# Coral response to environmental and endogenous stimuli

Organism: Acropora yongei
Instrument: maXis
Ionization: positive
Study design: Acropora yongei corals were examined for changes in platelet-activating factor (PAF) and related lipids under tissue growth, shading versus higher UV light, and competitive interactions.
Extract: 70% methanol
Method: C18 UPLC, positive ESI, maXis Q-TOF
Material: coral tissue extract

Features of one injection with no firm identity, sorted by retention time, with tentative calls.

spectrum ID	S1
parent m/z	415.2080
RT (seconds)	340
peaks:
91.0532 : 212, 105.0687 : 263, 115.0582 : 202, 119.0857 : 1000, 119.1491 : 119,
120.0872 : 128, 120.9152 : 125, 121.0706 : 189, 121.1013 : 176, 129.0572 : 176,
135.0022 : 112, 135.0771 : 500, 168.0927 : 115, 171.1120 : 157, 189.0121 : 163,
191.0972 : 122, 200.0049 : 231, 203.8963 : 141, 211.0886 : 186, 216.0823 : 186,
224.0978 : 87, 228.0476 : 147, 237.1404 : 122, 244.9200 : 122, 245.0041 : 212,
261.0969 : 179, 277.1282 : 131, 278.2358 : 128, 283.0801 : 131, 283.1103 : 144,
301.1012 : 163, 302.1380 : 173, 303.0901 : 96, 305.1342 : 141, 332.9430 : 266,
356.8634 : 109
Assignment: Ion formula probably C22H32NaO6+. This scan alone may not settle the call. Much of the strong signal is not assigned to this ion.

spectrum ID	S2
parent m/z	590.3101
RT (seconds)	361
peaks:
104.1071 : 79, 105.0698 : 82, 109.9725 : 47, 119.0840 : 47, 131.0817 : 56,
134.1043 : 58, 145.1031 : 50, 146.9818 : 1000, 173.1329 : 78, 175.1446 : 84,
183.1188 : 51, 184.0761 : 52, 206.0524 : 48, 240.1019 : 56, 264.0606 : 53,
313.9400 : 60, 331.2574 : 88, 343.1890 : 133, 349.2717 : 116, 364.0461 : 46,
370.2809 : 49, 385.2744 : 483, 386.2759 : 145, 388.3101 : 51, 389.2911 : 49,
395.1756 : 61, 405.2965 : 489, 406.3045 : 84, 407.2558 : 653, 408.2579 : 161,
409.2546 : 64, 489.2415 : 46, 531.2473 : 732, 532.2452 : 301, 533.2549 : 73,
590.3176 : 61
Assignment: Ion formula probably C28H49NO10P+. This spectrum alone may not be enough to confirm it.
Fragment ions: 104.1071 C5H14NO+; 105.0698 C8H9+; 119.0840 C9H11+; 173.1329 C13H17+; 183.1188 C14H15+; 184.0761 C12H10NO+; 343.1890 C14H32O7P+; 349.2717 C22H37O3+; 364.0461 C12H15NO10P+; 389.2911 C21H41O6+; 405.2965 C25H41O4+ (loss of C3H8NO6P); 406.3045 C21H45NO4P+ (loss of C7H4O6); 489.2415 C27H38O6P+ (loss of CH11NO4); 533.2549 C25H42O10P+ (loss of C3H7N)

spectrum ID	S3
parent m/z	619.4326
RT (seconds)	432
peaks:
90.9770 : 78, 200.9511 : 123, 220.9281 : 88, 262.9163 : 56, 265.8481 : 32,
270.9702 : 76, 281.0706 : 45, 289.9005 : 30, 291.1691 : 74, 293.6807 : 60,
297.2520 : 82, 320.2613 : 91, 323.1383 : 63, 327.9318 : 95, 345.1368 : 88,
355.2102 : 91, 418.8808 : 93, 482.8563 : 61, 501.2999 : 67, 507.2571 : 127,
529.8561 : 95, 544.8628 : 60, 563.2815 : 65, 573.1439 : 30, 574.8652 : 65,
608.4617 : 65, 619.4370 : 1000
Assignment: Ion formula probably C33H64O8P+. This ion alone may not settle the call.

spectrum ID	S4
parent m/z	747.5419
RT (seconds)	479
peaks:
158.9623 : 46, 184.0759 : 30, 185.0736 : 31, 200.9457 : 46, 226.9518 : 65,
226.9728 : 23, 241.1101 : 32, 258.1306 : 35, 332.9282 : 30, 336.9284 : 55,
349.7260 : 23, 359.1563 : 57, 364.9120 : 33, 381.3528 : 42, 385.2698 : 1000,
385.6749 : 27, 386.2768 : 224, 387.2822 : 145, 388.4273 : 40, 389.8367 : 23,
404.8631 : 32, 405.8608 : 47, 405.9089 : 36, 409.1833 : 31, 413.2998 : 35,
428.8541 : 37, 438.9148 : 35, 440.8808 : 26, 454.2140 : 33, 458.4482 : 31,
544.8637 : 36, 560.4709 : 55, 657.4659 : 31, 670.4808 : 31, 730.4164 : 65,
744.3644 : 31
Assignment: Ion formula probably C43H76N2O6P+.

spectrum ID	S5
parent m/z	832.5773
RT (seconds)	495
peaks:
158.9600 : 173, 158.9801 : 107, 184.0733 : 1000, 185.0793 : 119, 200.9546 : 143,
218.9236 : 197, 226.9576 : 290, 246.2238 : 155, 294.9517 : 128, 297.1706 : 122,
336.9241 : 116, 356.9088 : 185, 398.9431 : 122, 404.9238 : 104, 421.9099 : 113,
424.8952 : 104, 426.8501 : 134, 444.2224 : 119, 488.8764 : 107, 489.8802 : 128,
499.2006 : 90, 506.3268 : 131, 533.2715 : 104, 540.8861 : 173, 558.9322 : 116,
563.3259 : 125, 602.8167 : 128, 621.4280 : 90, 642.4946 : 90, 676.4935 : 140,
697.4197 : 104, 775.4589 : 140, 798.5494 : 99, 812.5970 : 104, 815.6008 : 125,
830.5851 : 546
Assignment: Ion formula probably C48H83NO8P+. Much of the strong signal is not assigned to this ion.

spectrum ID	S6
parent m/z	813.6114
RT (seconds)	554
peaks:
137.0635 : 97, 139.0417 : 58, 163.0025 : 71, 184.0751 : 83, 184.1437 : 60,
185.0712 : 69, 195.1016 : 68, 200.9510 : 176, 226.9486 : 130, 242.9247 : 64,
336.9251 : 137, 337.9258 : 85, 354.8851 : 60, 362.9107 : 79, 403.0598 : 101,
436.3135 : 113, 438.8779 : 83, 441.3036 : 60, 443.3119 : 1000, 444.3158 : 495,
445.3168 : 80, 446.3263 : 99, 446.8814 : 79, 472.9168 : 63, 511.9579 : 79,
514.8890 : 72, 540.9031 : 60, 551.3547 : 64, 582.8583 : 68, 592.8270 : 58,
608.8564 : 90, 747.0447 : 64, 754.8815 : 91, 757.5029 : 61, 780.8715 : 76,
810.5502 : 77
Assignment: Ion formula probably C45H86N2O8P+. This ion alone may not settle the call.

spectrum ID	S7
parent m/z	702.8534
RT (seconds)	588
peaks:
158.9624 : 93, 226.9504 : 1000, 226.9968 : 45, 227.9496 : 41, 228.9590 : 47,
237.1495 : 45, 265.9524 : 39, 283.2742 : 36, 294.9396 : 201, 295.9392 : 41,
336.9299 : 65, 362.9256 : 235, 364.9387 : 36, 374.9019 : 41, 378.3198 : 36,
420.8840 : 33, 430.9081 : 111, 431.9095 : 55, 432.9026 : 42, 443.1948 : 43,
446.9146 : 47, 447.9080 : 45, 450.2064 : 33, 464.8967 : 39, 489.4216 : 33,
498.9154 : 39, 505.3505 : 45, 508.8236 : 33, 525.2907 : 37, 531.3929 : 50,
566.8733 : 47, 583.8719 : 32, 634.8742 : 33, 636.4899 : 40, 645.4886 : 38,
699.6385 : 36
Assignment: Reads as salt cluster ion (C7H14O21P2Na9+). This scan alone may not settle the call.

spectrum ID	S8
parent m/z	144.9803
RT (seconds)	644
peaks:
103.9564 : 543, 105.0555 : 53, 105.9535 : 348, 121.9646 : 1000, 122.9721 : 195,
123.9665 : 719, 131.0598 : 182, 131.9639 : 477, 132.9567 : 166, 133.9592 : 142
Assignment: Likely inorganic or metal-containing ion.

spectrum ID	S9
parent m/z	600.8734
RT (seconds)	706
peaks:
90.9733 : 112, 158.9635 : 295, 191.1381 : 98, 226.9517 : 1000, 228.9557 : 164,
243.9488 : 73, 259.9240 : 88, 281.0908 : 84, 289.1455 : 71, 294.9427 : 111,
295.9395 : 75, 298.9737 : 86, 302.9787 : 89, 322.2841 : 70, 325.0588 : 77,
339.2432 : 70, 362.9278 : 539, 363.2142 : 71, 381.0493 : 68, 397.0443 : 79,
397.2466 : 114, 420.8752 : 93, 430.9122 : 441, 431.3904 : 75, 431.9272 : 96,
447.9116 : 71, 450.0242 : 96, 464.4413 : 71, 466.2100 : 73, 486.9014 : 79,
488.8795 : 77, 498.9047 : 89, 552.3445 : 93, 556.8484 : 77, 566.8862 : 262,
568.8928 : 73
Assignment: Likely inorganic or metal-containing ion. This scan alone may not settle the call.

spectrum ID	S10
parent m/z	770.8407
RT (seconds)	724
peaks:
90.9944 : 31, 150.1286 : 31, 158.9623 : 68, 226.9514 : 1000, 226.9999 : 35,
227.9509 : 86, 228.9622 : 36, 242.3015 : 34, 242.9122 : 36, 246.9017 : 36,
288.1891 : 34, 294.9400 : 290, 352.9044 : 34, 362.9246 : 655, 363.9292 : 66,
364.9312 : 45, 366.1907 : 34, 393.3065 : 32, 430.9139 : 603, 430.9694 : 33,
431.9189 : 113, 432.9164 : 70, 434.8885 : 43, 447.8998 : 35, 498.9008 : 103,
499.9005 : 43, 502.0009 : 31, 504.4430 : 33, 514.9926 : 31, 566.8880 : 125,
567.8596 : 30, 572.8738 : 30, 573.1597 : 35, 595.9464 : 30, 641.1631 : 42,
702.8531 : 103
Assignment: Reads as salt cluster ion (C11H7O18F6Na10+).

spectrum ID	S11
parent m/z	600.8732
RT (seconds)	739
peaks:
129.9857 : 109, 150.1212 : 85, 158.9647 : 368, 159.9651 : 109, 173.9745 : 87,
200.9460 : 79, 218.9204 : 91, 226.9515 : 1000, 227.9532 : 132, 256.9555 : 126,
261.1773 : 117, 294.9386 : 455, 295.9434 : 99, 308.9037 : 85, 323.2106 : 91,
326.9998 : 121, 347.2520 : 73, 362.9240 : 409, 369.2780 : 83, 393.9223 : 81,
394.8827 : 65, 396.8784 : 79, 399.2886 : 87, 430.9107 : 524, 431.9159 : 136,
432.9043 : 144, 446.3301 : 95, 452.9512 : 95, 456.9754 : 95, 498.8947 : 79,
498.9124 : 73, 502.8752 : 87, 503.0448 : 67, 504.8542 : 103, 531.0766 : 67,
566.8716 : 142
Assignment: Likely inorganic or metal-containing ion. This scan alone may not settle the call.

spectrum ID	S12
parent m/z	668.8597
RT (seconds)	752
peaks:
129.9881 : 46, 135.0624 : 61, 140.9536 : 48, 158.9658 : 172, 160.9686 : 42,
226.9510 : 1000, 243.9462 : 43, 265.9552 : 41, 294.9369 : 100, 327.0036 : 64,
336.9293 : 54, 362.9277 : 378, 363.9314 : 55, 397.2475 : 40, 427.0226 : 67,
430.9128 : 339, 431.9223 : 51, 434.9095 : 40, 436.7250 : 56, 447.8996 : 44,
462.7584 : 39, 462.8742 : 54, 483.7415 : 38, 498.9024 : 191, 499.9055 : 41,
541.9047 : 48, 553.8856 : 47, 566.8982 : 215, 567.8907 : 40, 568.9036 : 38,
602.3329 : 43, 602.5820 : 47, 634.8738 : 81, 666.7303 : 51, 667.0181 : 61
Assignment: Likely inorganic or metal-containing ion.
